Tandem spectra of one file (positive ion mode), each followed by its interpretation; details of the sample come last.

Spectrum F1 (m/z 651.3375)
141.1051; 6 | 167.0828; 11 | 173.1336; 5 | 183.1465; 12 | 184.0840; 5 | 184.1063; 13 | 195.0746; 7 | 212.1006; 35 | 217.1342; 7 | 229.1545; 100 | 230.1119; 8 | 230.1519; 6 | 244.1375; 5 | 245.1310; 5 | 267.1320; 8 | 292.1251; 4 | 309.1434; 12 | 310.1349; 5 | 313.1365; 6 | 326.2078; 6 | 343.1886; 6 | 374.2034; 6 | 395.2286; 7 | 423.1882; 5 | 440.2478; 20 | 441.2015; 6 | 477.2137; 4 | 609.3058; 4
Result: Ion C30H47N6O10+, likely [M+H]+ of C30H46N6O10; structure open. This scan alone may not settle the call. Eluted at 4.9 min.
Peak formulas, by exact mass: 167.0828 = C13H11+; 183.1465 = C10H19N2O+; 184.0840 = C11H10N3+; 184.1063 = C8H14N3O2+; 195.0746 = C9H11N2O3+; 212.1006 = C9H14N3O3+; 230.1119 = C9H16N3O4+; 230.1519 = C15H20NO+; 244.1375 = C9H18N5O3+; 245.1310 = C19H17+; 292.1251 = C14H18N3O4+; 326.2078 = C21H28NO2+; 374.2034 = C20H28N3O4+; 395.2286 = C24H31N2O3+; 477.2137 = C19H33N4O10+; 609.3058 = C29H45N4O10+ (loss of CH2N2)

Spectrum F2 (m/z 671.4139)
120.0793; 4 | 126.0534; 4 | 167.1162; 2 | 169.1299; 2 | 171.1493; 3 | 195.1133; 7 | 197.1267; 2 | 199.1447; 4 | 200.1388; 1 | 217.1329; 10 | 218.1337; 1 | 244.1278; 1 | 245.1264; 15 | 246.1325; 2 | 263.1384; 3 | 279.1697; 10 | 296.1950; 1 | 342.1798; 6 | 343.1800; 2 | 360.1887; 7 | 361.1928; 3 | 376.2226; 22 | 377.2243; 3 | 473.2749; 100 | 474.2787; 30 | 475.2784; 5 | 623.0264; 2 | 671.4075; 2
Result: [M+H]+ of C35H54N6O7; a weak lead is CC(C)CC(NC(=O)C(Cc1ccccc1)NC(=O)C1CCCN1C(=O)C1CCCN1C(=O)C(NC(=O)C(N)C(C)C)C(C)C)C(=O)O or something close to it. Likely class: Polypeptides. Eluted at 4.9 min.
Structure candidates for C35H54N6O7 [M+H]+, most likely first: CC(C)CC(NC(=O)C(Cc1ccccc1)NC(=O)C1CCCN1C(=O)C1CCCN1C(=O)C(NC(=O)C(N)C(C)C)C(C)C)C(=O)O 0.58; CCC(C)C(NC(=O)C(Cc1ccccc1)NC(=O)C1CCCN1C(=O)C1CCCN1C(=O)C(NC(=O)C(N)C(C)C)C(C)C)C(=O)O (in silico) 0.05; other 0.37
Peak formulas, by exact mass: 195.1133 = C15H15+; 217.1329 = C13H17N2O+; 245.1264 = C14H17N2O2+; 360.1887 = C19H26N3O4+; 473.2749 = C25H37N4O5+; 671.4075 = precursor

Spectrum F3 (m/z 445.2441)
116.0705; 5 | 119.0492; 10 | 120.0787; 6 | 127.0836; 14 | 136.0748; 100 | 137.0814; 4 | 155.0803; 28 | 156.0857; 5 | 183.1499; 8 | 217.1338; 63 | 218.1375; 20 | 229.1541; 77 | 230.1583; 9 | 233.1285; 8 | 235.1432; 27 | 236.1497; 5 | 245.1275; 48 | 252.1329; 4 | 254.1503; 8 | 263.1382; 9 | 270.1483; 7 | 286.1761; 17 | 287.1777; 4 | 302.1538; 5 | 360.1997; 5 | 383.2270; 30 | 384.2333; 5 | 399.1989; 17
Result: Losses from the precursor: C2H6O to 399.1989. Fragments with one fitting formula: 116.0705 C5H10NO2+. No confident formula. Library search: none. Eluted at 4.9 min.

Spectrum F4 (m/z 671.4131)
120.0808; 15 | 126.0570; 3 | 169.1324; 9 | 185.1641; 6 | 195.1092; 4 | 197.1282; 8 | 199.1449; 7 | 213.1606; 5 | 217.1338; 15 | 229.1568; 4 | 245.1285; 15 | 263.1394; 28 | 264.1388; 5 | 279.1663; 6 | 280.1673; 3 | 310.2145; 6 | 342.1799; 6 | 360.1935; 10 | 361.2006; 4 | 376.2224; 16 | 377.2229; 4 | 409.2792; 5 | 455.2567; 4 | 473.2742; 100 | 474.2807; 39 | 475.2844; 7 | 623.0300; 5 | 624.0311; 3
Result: [M+H]+ of C35H54N6O7; a weak lead is CC(C)CC(NC(=O)C(Cc1ccccc1)NC(=O)C1CCCN1C(=O)C1CCCN1C(=O)C(NC(=O)C(N)C(C)C)C(C)C)C(=O)O or something close to it. Likely class: Polypeptides. Eluted at 4.9 min.
Structure candidates for C35H54N6O7 [M+H]+, most likely first: CC(C)CC(NC(=O)C(Cc1ccccc1)NC(=O)C1CCCN1C(=O)C1CCCN1C(=O)C(NC(=O)C(N)C(C)C)C(C)C)C(=O)O 0.56; CCC(C)C(NC(=O)C(Cc1ccccc1)NC(=O)C1CCCN1C(=O)C1CCCN1C(=O)C(NC(=O)C(N)C(C)C)C(C)C)C(=O)O (in silico) 0.05; other 0.39
Peak formulas, by exact mass: 120.0808 = C8H10N+; 169.1324 = C9H17N2O+; 185.1641 = C10H21N2O+; 197.1282 = C10H17N2O2+; 199.1449 = C15H19+; 213.1606 = C16H21+; 245.1285 = C19H17+; 263.1394 = C19H19O+; 279.1663 = C15H23N2O3+; 310.2145 = C21H28NO+; 360.1935 = C24H26NO2+; 455.2567 = C20H35N6O6+; 473.2742 = C25H37N4O5+; 474.2807 = C27H40NO6+

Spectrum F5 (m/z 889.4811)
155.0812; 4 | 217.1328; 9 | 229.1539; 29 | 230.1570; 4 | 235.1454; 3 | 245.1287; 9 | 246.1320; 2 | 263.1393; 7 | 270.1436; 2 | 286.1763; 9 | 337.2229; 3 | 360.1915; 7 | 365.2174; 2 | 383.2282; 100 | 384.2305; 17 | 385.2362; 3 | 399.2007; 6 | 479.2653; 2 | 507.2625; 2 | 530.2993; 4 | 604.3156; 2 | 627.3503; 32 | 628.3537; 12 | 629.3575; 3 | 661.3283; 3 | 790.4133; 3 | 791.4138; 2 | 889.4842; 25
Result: [M+H]+ of C46H64N8O10; a weak lead is CCC(C)C(NC(=O)C1CCCN1C(=O)CNC(=O)C1CCCN1C(=O)C(Cc1ccccc1)NC(=O)C1CCCN1C(=O)C(Cc1ccc(O)cc1)NC(=O)C(N)C(C)C)C(=O)O or something close to it. Likely class: Carboxylic acids and derivatives. Eluted at 4.9 min.
Structure candidates for C46H64N8O10 [M+H]+, most likely first: CCC(C)C(NC(=O)C1CCCN1C(=O)CNC(=O)C1CCCN1C(=O)C(Cc1ccccc1)NC(=O)C1CCCN1C(=O)C(Cc1ccc(O)cc1)NC(=O)C(N)C(C)C)C(=O)O 0.38; other 0.62
Peak formulas, by exact mass: 217.1328 = C13H17N2O+; 229.1539 = C11H21N2O3+; 263.1393 = C19H19O+

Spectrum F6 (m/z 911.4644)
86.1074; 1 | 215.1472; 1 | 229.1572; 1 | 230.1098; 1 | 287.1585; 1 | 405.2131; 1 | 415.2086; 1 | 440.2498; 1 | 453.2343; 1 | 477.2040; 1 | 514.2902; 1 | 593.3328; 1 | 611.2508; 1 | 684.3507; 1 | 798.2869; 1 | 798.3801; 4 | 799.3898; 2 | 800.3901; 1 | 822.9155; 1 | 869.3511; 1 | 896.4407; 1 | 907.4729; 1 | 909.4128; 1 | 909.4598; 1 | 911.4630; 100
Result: [M+Na]+ of C46H64N8O10; a weak lead is CCC(C)C(NC(=O)C1CCCN1C(=O)CNC(=O)C1CCCN1C(=O)C(Cc1ccccc1)NC(=O)C1CCCN1C(=O)C(Cc1ccc(O)cc1)NC(=O)C(N)C(C)C)C(=O)O or something close to it. Likely class: Carboxylic acids and derivatives. This ion alone may not settle the call. Eluted at 4.9 min.
Peak formulas, by exact mass: 229.1572 = C16H21O+; 911.4630 = precursor

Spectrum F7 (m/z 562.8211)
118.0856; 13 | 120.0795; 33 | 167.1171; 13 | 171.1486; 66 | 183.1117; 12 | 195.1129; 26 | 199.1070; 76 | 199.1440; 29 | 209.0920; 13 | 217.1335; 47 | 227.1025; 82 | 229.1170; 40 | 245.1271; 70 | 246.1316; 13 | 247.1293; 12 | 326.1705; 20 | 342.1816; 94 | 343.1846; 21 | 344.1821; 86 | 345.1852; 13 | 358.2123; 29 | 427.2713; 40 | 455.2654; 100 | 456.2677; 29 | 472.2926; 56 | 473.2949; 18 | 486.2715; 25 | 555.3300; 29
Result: Fragments with one fitting formula: 171.1486 C9H19N2O+, 120.0795 C8H10N+, 118.0856 C5H12NO2+. Often a marker: 120.0795 (phenylalanine immonium); isomers are possible. No confident formula. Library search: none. Eluted at 5.0 min.

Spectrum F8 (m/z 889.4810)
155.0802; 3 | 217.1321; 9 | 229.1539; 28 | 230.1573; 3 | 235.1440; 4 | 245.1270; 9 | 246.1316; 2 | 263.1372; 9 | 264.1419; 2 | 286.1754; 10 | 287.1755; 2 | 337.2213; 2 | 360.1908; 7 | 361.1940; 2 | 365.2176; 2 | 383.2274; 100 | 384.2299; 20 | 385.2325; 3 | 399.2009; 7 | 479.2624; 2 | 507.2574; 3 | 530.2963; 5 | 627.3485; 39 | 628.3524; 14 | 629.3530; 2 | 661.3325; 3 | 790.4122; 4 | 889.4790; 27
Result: [M+H]+ of C46H64N8O10; a weak lead is CCC(C)C(NC(=O)C1CCCN1C(=O)CNC(=O)C1CCCN1C(=O)C(Cc1ccccc1)NC(=O)C1CCCN1C(=O)C(Cc1ccc(O)cc1)NC(=O)C(N)C(C)C)C(=O)O or something close to it. Likely class: Carboxylic acids and derivatives. Eluted at 5.0 min.
Structure candidates for C46H64N8O10 [M+H]+, most likely first: CCC(C)C(NC(=O)C1CCCN1C(=O)CNC(=O)C1CCCN1C(=O)C(Cc1ccccc1)NC(=O)C1CCCN1C(=O)C(Cc1ccc(O)cc1)NC(=O)C(N)C(C)C)C(=O)O 0.38; other 0.62
Peak formulas, by exact mass: 217.1321 = C13H17N2O+; 229.1539 = C11H21N2O3+; 245.1270 = C14H17N2O2+; 263.1372 = C14H19N2O3+; 889.4790 = precursor

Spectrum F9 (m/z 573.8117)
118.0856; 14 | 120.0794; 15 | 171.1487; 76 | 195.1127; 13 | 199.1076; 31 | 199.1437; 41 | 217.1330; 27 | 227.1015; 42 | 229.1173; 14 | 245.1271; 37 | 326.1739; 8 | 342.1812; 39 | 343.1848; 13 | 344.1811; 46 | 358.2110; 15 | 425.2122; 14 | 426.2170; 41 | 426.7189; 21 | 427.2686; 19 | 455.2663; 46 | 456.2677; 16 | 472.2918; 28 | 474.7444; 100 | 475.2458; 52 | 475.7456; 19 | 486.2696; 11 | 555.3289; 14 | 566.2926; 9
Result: Fragments with one fitting formula: 171.1487 C9H19N2O+, 120.0794 C8H10N+, 118.0856 C5H12NO2+. Often a marker: 120.0794 (phenylalanine immonium); isomers are possible. No confident formula. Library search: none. Eluted at 5.0 min.

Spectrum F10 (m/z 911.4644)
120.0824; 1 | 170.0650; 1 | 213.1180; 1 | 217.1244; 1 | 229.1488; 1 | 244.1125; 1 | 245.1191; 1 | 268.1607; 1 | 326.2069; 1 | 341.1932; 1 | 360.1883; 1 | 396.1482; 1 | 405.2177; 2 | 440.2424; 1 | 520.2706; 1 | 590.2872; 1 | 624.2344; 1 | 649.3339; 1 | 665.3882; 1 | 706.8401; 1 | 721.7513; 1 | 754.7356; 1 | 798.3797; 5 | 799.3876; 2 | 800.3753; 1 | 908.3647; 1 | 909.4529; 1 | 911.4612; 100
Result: Ion C46H64N8NaO10+, likely [M+Na]+ of C46H64N8O10; structure open. Likely class: Carboxylic acids and derivatives. This ion alone may not settle the call. Eluted at 5.0 min.
Peak formulas, by exact mass: 217.1244 = C6H18N4NaO3+; 911.4612 = precursor

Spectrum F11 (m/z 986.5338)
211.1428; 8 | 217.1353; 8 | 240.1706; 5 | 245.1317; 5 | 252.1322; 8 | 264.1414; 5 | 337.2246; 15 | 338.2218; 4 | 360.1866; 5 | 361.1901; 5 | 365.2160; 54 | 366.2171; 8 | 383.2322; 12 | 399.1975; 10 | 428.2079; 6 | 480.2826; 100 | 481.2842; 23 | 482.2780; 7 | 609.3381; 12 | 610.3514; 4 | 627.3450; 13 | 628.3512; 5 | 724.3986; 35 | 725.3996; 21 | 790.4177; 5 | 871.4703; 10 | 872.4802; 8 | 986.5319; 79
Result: [M+H]+ of C51H71N9O11; a weak lead is CCC(C)C(NC(=O)C1CCCN1C(=O)CNC(=O)C1CCCN1C(=O)C(Cc1ccccc1)NC(=O)C1CCCN1C(=O)C(Cc1ccc(O)cc1)NC(=O)C(N)C(C)C)C(=O)N1CCCC1C(=O)O or something close to it. Likely class: Carboxylic acids and derivatives. Eluted at 5.1 min.
Structure candidates for C51H71N9O11 [M+H]+, most likely first: CCC(C)C(NC(=O)C1CCCN1C(=O)CNC(=O)C1CCCN1C(=O)C(Cc1ccccc1)NC(=O)C1CCCN1C(=O)C(Cc1ccc(O)cc1)NC(=O)C(N)C(C)C)C(=O)N1CCCC1C(=O)O 0.51; CC(C)CC(NC(=O)C1CCCN1C(=O)CNC(=O)C1CCCN1C(=O)C(Cc1ccccc1)NC(=O)C1CCCN1C(=O)C(Cc1ccc(O)cc1)NC(=O)C(N)C(C)C)C(=O)N1CCCC1C(=O)O (in silico) 0.03; other 0.46
Peak formulas, by exact mass: 211.1428 = C11H19N2O2+; 240.1706 = C17H22N+; 252.1322 = C12H18N3O3+; 986.5319 = precursor

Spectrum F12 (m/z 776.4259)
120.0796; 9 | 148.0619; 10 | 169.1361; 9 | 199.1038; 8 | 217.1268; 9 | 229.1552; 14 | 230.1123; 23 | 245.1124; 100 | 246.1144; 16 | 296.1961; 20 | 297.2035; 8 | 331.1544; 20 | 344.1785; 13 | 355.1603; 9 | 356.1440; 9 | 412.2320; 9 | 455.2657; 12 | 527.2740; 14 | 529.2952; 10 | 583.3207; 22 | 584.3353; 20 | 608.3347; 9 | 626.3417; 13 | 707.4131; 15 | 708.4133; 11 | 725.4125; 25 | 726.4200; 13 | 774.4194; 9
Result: Fragments with one fitting formula: 120.0796 C8H10N+. No confident formula. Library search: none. Eluted at 5.2 min.

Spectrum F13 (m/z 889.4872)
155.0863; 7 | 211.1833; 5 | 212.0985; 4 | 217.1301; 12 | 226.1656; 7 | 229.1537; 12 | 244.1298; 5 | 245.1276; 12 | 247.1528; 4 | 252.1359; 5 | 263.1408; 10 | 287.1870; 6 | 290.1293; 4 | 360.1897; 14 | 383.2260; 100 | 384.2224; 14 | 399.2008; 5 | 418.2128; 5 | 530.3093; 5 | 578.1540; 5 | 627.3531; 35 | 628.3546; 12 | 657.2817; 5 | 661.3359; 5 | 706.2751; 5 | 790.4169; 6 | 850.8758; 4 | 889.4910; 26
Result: Ion C46H65N8O10+, likely [M+H]+ of C46H64N8O10; structure open. Likely class: Carboxylic acids and derivatives. This scan alone may not settle the call. Eluted at 5.2 min.
Structure candidates for C46H64N8O10 [M+H]+, most likely first: CCC(C)C(NC(=O)C1CCCN1C(=O)CNC(=O)C1CCCN1C(=O)C(Cc1ccccc1)NC(=O)C1CCCN1C(=O)C(Cc1ccc(O)cc1)NC(=O)C(N)C(C)C)C(=O)O 0.31; other 0.69
Peak formulas, by exact mass: 229.1537 = C11H21N2O3+; 252.1359 = C17H18NO+; 263.1408 = C19H19O+; 578.1540 = C26H24N7O9+; 706.2751 = C34H40N7O10+

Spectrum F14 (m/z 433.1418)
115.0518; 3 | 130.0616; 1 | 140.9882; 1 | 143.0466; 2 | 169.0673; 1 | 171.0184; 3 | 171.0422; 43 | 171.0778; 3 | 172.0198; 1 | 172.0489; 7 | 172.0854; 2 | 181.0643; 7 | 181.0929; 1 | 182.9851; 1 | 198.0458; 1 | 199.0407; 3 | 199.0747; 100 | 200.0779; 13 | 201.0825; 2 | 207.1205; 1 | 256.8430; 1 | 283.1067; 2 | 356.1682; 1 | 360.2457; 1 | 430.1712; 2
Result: Tentatively CCOc1ccc2ccccc2c1C(=O)NC(C(=O)O)C1NC(C(=O)O)C(C)(C)S1 (C21H24N2O6S, [M+H]+). Eluted at 5.3 min.
Structure candidates for C21H24N2O6S [M+H]+, most likely first: CCOc1ccc2ccccc2c1C(=O)NC(C(=O)O)C1NC(C(=O)O)C(C)(C)S1 0.70; other 0.30
Peak formulas, by exact mass: 181.0643 = C13H9O+; 199.0747 = C13H11O2+

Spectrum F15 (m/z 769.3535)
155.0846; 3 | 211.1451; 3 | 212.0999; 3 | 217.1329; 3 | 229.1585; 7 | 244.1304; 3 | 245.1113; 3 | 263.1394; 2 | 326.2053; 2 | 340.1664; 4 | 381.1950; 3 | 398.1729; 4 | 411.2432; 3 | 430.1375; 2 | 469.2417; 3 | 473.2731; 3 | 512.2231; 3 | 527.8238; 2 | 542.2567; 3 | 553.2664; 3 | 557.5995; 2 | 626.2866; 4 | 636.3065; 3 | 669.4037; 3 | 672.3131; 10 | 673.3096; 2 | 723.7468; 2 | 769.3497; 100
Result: Ion C39H50N6NaO9+, likely [M+Na]+ of C39H50N6O9; structure open. Likely class: Polypeptides. This ion alone may not settle the call. Eluted at 5.3 min.
Peak formulas, by exact mass: 155.0846 = C12H11+; 217.1329 = C13H17N2O+; 769.3497 = precursor

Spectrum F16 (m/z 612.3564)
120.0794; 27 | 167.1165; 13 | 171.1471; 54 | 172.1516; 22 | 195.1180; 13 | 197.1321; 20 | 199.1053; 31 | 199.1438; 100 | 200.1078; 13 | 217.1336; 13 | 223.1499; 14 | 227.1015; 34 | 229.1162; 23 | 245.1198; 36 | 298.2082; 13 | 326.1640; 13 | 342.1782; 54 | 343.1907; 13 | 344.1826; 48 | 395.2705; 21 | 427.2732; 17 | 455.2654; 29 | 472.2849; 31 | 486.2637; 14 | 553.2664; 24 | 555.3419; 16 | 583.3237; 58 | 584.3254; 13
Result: Fragments with one fitting formula: 120.0794 C8H10N+. Often a marker: 120.0794 (phenylalanine immonium); isomers are possible. No confident formula. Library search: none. Eluted at 5.3 min.

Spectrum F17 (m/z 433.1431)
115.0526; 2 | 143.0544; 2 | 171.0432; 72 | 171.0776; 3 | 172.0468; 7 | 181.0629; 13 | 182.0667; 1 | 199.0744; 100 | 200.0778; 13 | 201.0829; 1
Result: Likely CCOc1ccc2ccccc2c1C(=O)NC(C(=O)O)C1NC(C(=O)O)C(C)(C)S1 (C21H24N2O6S, [M+H]+). Eluted at 5.4 min.
Structure candidates for C21H24N2O6S [M+H]+, most likely first: CCOc1ccc2ccccc2c1C(=O)NC(C(=O)O)C1NC(C(=O)O)C(C)(C)S1 0.70; other 0.30

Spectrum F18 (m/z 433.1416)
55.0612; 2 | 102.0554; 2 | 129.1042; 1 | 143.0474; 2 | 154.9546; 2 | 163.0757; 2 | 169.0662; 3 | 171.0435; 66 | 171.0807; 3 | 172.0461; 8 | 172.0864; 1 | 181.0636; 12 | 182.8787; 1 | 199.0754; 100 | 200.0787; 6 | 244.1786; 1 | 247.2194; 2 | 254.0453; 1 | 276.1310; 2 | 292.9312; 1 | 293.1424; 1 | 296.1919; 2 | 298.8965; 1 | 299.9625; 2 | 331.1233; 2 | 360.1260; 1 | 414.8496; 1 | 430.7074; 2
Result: Tentatively CCOc1ccc2ccccc2c1C(=O)NC(C(=O)O)C1NC(C(=O)O)C(C)(C)S1 (C21H24N2O6S, [M+H]+). Eluted at 5.4 min.
Structure candidates for C21H24N2O6S [M+H]+, most likely first: CCOc1ccc2ccccc2c1C(=O)NC(C(=O)O)C1NC(C(=O)O)C(C)(C)S1 0.69; other 0.31
Peak formulas, by exact mass: 171.0435 = C11H7O2+; 199.0754 = C10H15O2S+

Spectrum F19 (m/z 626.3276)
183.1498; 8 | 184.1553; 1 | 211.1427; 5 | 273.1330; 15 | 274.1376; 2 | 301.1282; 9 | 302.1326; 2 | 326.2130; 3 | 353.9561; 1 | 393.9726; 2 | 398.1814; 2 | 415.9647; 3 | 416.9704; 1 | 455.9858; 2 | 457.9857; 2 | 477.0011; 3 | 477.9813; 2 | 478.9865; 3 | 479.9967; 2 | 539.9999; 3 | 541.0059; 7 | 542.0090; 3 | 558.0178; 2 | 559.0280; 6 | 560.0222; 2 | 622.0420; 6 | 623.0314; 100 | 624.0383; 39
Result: Tentative composition C31H44N7O7+. This scan alone may not settle the call. Some main peaks are unassigned, so the spectrum may be mixed. Eluted at 5.9 min.

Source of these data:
Sample origin: Staphylococcus aureus
Acquired on: impact
Study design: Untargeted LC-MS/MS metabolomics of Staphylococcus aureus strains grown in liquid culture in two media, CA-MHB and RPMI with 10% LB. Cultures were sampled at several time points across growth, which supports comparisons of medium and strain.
Medium: RPMI + 10% LB
Strain: LAC
Method: positive polarity, MS2
Time: 1.5 h
Title: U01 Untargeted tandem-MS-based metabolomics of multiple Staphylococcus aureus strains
